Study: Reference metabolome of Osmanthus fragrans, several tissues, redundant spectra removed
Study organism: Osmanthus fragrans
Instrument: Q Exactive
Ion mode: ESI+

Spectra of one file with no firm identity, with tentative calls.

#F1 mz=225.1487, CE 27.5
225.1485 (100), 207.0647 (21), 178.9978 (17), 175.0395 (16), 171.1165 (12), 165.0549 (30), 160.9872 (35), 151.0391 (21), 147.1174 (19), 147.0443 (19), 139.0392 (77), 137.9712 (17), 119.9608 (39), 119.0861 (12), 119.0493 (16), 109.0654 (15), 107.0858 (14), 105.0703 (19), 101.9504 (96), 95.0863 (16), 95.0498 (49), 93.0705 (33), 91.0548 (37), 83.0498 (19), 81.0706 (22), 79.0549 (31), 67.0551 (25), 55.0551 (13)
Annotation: Losses from the precursor: 3 H2O to 171.1165. Ion formula C13H21O3+; adduct and structure open.
Ranked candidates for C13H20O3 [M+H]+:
Methyl jasmonate, CCC=CCC1C(=O)CCC1CC(=O)OC 0.26
something else 0.74

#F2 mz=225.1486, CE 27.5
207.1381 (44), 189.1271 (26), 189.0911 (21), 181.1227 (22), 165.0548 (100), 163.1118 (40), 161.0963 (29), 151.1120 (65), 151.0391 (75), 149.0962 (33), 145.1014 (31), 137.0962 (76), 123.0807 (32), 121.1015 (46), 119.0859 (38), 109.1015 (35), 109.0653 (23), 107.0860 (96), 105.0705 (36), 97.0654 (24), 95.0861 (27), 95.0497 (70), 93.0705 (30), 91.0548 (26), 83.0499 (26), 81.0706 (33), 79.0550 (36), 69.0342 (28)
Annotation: Losses from the precursor: H2O to 207.1381, 2 H2O to 189.1271. Likely formula C13H20O3 ([M+H]+, ion C13H21O3+).

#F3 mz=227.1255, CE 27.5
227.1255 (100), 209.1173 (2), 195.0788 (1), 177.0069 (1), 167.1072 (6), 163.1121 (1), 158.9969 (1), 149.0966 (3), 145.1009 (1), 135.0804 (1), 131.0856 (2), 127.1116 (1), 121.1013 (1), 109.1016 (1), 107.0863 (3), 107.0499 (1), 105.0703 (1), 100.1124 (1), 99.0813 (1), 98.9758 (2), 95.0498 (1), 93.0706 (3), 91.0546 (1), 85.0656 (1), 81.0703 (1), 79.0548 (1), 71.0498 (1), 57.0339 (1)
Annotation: Best ion formula, uncertain: C10H20NaO4+.
